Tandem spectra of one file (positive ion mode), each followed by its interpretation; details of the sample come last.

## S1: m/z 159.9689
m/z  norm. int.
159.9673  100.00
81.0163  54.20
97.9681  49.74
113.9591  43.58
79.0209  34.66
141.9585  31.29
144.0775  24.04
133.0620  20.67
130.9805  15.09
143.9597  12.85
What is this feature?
Mass differences fit H2O to 141.9585. Retention time: 0.6 min.

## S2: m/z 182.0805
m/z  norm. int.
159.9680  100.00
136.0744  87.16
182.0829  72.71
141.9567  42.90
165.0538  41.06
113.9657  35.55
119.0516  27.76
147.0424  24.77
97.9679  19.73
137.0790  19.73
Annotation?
Mass differences fit NH3 to 165.0538, H2O + NH3 to 147.0424, CH2O2 to 136.0744. Retention time: 0.6 min.

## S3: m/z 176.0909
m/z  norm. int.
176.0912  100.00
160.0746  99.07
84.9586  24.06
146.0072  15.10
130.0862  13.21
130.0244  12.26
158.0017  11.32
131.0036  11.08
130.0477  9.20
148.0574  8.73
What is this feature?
Composition C7H14NO4+; not identified further. A better scan would help confirm this. Retention time: 0.6 min.

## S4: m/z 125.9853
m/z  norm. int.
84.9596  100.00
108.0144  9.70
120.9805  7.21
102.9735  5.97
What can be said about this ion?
Reads as calcium adduct ion (CaC3H4NO2+). Retention time: 0.7 min.

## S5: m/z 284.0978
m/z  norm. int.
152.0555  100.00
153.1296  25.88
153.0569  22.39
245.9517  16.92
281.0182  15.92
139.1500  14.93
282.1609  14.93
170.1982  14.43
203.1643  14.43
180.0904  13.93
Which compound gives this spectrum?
Composition C10H14N5O5+; not identified further. A better scan would help confirm this. Some main peaks are unassigned, so the spectrum may be mixed. Retention time: 0.7 min.

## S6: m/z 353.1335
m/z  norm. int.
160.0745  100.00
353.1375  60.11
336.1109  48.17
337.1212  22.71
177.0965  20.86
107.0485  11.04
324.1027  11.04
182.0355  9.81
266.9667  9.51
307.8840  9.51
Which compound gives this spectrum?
Not annotated. Retention time: 0.8 min.

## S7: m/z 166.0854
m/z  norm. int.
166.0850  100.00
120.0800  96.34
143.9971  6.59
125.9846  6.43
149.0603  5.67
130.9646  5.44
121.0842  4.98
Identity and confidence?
[M+H]+ of C9H11NO2, probably Phenylalanine, NC(Cc1ccccc1)C(=O)O. A better scan would help confirm this. Retention time: 0.8 min.
Assigned peaks: m/z 120.0800 C8H10N+ phenylalanine immonium; m/z 149.0603 C9H9O2+ (loss of NH3); m/z 166.0850 C9H12NO2+ (precursor)
Possible structures for C9H11NO2 [M+H]+ (probability): Phenylalanine, NC(Cc1ccccc1)C(=O)O (88%); not listed (12%)

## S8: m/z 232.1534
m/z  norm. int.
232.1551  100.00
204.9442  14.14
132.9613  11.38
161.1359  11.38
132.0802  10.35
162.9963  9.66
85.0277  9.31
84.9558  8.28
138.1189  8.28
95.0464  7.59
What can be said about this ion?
Composition C11H22NO4+; not identified further. A better scan would help confirm this. Retention time: 0.9 min.

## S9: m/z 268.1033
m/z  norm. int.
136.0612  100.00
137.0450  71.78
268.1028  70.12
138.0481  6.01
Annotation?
[M+H]+ of C10H13N5O4, probably Adenosine, Nc1ncnc2c1ncn2C1OC(CO)C(O)C1O. Retention time: 0.9 min.
Assigned peaks: m/z 136.0612 C5H6N5+ protonated adenine; m/z 137.0450 C5H5N4O+; m/z 268.1028 C10H14N5O4+ (precursor)
Possible structures for C10H13N5O4 [M+H]+ (probability): Adenosine, Nc1ncnc2c1ncn2C1OC(CO)C(O)C1O (82%); not listed (18%)

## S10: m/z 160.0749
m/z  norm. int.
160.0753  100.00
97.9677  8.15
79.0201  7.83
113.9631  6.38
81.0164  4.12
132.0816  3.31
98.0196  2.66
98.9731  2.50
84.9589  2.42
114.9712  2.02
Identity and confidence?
Best ion formula, uncertain: C10H10NO+. A better scan would help confirm this. Retention time: 1.0 min.

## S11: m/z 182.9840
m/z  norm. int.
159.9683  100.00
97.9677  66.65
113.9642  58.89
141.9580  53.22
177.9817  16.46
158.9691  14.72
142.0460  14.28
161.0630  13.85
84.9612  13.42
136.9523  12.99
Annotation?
Reads as inorganic or metal-containing ion. Retention time: 1.0 min.

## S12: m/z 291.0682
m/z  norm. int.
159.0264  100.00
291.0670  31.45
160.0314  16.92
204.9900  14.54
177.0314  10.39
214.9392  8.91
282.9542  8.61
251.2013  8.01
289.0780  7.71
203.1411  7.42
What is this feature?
[M+Na]+ of C10H12N4O5, probably Inosine, O=c1nc[nH]c2c1ncn2C1OC(CO)C(O)C1O. Likely class: Purine nucleosides. This ion alone may not settle the call. Retention time: 1.0 min.

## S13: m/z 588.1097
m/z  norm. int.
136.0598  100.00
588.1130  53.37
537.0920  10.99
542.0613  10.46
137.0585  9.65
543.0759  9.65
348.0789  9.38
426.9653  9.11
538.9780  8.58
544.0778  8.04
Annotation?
Best ion formula, uncertain: C17H28N5O14P2+. Retention time: 1.2 min.
Assigned peaks: m/z 426.9653 C9H9N4O12P2+; m/z 542.0613 C15H22N5O13P2+ (loss of C2H6O); m/z 544.0778 C15H24N5O13P2+ (loss of C2H4O); m/z 588.1130 C17H28N5O14P2+ (precursor)
Possible structures for C17H27N5O14P2 [M+H]+ (probability): Nc1ncnc2c1ncn2C1OC(COP(=O)(O)CP(=O)(O)OC2OC(CO)C(O)C(O)C2O)C(O)C1O (31%); not listed (69%)

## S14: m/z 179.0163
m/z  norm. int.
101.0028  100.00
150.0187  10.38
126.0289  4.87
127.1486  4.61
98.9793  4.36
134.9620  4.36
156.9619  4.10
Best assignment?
Best ion formula, uncertain: C4H12NaO2S2+. A better scan would help confirm this. Retention time: 1.2 min.
Assigned peaks: m/z 101.0028 C2H6NaOS+ (loss of C2H6OS)

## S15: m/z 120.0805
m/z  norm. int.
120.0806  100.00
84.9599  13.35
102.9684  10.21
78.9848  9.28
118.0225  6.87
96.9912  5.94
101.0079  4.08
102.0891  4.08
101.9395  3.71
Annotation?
Best ion formula, uncertain: C8H10N+. Possibly formed in the source. Retention time: 1.3 min.

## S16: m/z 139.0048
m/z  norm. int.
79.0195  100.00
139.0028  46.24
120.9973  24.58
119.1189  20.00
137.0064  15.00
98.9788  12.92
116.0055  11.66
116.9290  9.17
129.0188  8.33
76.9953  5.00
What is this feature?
C3H7O4S+; most likely C3H6O4S as [M+H]+. No structure assigned. A better scan would help confirm this. Retention time: 1.3 min.

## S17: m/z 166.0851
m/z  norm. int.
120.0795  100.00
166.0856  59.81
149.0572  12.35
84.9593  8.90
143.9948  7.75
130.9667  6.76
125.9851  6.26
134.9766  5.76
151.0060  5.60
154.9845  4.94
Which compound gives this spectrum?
[M+H]+ of C9H11NO2, probably Phenylalanine, NC(Cc1ccccc1)C(=O)O. A better scan would help confirm this. Retention time: 1.3 min.
Assigned peaks: m/z 120.0795 C8H10N+ phenylalanine immonium; m/z 166.0856 C9H12NO2+ (precursor)
Possible structures for C9H11NO2 [M+H]+ (probability): Phenylalanine, NC(Cc1ccccc1)C(=O)O (75%); not listed (25%)

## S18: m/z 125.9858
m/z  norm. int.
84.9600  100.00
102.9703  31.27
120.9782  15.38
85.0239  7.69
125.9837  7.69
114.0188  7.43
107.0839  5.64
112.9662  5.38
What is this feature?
Reads as calcium adduct ion (CaC3H4NO2+). Retention time: 1.5 min.

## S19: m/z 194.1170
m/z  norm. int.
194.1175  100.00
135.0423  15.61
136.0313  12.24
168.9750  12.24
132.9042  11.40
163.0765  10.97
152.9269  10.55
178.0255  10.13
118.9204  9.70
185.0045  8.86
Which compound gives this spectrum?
Best ion formula, uncertain: C11H16NO2+. Retention time: 1.5 min.

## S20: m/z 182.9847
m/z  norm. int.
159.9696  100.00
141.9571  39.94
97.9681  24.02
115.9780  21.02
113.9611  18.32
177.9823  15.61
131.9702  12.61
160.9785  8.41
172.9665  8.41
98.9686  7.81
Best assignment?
Reads as inorganic or metal-containing ion. Retention time: 1.5 min.

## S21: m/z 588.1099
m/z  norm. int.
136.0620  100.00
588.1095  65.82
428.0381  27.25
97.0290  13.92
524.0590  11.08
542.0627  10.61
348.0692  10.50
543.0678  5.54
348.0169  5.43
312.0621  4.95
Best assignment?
[M+H]+ of C17H27N5O14P2; probably CCOC1OC(COP(=O)(O)OP(=O)(O)OCC2OC(n3cnc4c(N)ncnc43)C(O)C2O)C(O)C1O or a near isomer. Retention time: 1.6 min.
Assigned peaks: m/z 97.0290 C5H5O2+; m/z 524.0590 C15H20N5O12P2+ (loss of C2H8O2); m/z 542.0627 C15H22N5O13P2+ (loss of C2H6O); m/z 588.1095 C17H28N5O14P2+ (precursor)
Possible structures for C17H27N5O14P2 [M+H]+ (probability): CCOC1OC(COP(=O)(O)OP(=O)(O)OCC2OC(n3cnc4c(N)ncnc43)C(O)C2O)C(O)C1O (71%); not listed (29%)

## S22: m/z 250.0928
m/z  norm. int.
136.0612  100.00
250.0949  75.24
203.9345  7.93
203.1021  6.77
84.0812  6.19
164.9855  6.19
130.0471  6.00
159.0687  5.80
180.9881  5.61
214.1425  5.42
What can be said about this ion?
C10H12N5O3+; most likely C10H11N5O3 as [M+H]+. No structure assigned. A better scan would help confirm this. Retention time: 1.6 min.
Assigned peaks: m/z 136.0612 C5H6N5+; m/z 250.0949 C10H12N5O3+ (precursor)

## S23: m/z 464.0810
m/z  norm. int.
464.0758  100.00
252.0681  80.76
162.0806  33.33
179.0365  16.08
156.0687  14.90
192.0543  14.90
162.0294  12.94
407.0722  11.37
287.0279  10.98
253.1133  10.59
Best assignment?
Best ion formula, uncertain: C14H19N5O11P+. Retention time: 1.6 min.

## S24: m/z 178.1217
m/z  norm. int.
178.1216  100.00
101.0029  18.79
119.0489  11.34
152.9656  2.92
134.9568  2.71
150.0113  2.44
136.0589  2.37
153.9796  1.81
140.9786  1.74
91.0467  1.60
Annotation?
Best ion formula, uncertain: C11H16NO+. A better scan would help confirm this. Retention time: 1.6 min.

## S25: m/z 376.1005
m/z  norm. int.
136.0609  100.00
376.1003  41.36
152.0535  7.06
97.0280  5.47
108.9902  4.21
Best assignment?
C12H19N5O7P+; most likely C12H18N5O7P as [M+H]+. No structure assigned. Likely class: Purine nucleotides. Retention time: 1.7 min.
Assigned peaks: m/z 97.0280 C5H5O2+; m/z 376.1003 C12H19N5O7P+ (precursor)
Possible structures for C12H18N5O7P [M+H]+ (probability): CCOP(=O)(O)OCC1OC(n2cnc3c(N)ncnc32)C(O)C1O (26%); not listed (74%)

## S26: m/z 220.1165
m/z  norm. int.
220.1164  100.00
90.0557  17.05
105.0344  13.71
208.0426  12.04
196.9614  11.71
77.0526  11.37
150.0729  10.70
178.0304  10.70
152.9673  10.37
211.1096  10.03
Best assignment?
Composition C9H18NO5+; not identified further. A better scan would help confirm this. Retention time: 1.7 min.

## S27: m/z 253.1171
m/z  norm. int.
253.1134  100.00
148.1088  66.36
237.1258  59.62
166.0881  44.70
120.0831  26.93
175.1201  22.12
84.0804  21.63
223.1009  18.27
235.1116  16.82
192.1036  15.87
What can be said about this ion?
Fragments with one fitting formula: 84.0804 C5H10N+. Retention time: 1.7 min.

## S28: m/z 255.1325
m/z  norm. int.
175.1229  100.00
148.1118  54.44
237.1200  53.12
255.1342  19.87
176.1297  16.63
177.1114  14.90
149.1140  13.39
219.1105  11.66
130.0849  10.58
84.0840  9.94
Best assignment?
[M+H]+ of C12H18N2O4; best candidate, uncertain: pyrraline, NC(CCCCn1c(C=O)ccc1CO)C(=O)O. Likely class: Carboxylic acids and derivatives. Retention time: 1.8 min.
Assigned peaks: m/z 130.0849 C6H12NO2+; m/z 148.1118 C10H14N+; m/z 175.1229 C11H15N2+ (loss of CH4O4); m/z 177.1114 C8H17O4+ (loss of C4H2N2); m/z 219.1105 C12H15N2O2+ (loss of 2 H2O); m/z 255.1342 C12H19N2O4+ (precursor)
Possible structures for C12H18N2O4 [M+H]+ (probability): pyrraline, NC(CCCCn1c(C=O)ccc1CO)C(=O)O (52%); not listed (48%)

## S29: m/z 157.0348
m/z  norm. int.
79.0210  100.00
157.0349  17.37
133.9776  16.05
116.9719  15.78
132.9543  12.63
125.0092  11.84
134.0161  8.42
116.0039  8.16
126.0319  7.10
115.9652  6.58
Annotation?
Best ion formula, uncertain: C4H13O2S2+. A better scan would help confirm this. Retention time: 1.9 min.
Assigned peaks: m/z 79.0210 C2H7OS+ (loss of C2H6OS); m/z 125.0092 C3H9OS2+ (loss of CH4O); m/z 157.0349 C4H13O2S2+ (precursor)

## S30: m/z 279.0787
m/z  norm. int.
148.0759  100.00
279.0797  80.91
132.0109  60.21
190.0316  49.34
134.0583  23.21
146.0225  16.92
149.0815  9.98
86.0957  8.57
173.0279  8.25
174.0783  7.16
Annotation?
[M+H]+ of C13H14N2O3S; best candidate, uncertain: O=C(O)C1CSC(Cc2c[nH]c3ccc(O)cc23)N1. Likely class: Carboxylic acids and derivatives. Retention time: 1.9 min.
Assigned peaks: m/z 132.0109 C4H6NO2S+; m/z 134.0583 C8H8NO+; m/z 148.0759 C9H10NO+; m/z 190.0316 C10H8NOS+ (loss of C3H7NO2); m/z 279.0797 C13H15N2O3S+ (precursor)
Possible structures for C13H14N2O3S [M+H]+ (probability): O=C(O)C1CSC(Cc2c[nH]c3ccc(O)cc23)N1 (66%); not listed (34%)

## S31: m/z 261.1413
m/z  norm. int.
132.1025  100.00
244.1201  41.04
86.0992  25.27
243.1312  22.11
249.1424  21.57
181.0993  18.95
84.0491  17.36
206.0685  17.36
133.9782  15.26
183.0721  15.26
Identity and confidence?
Mass differences fit H2O to 243.1312. Fragments with one fitting formula: 132.1025 C6H14NO2+. Retention time: 1.9 min.

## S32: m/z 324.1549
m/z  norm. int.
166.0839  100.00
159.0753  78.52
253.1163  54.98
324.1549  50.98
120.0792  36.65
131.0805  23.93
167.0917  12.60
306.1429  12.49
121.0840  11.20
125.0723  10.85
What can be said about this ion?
[M+H]+ of C15H21N3O5; probably Ala-Ser-Phe, CC(N)C(=O)NC(CO)C(=O)NC(Cc1ccccc1)C(=O)O or a near isomer. Retention time: 1.9 min.
Assigned peaks: m/z 120.0792 C8H10N+; m/z 131.0805 C5H11N2O2+; m/z 159.0753 C6H11N2O3+; m/z 167.0917 C6H15O5+; m/z 253.1163 C12H17N2O4+ (loss of C3H5NO); m/z 306.1429 C15H20N3O4+ (loss of H2O); m/z 324.1549 C15H22N3O5+ (precursor)
Possible structures for C15H21N3O5 [M+H]+ (probability): Ala-Ser-Phe, CC(N)C(=O)NC(CO)C(=O)NC(Cc1ccccc1)C(=O)O (72%); not listed (28%)

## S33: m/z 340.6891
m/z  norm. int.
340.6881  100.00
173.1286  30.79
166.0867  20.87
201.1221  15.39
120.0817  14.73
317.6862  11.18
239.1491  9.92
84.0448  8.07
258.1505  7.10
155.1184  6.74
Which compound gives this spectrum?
Fragments with one fitting formula: 84.0448 C4H6NO+. Retention time: 2.0 min.

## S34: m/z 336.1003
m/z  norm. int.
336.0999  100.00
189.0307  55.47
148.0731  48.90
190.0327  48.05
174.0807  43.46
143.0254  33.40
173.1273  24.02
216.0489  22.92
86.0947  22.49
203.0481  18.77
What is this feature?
Best ion formula, uncertain: C15H18N3O4S+. Retention time: 2.0 min.
Assigned peaks: m/z 86.0947 C5H12N+; m/z 143.0254 C5H7N2OS+; m/z 189.0307 C6H9N2O3S+; m/z 190.0327 C10H8NOS+; m/z 203.0481 C7H11N2O3S+; m/z 216.0489 C12H10NOS+; m/z 336.0999 C15H18N3O4S+ (precursor)
Possible structures for C15H17N3O4S [M+H]+ (probability): O=C(O)CNC(=O)C1CSC(Cc2c[nH]c3ccc(O)cc23)N1 (in silico) (11%); not listed (89%)

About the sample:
Organism: Mus musculus
Mass spectrometer: maXis
Preparation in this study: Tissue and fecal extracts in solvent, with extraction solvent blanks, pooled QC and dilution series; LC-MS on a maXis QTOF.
Data set: CalTech murine model autism study
Accession: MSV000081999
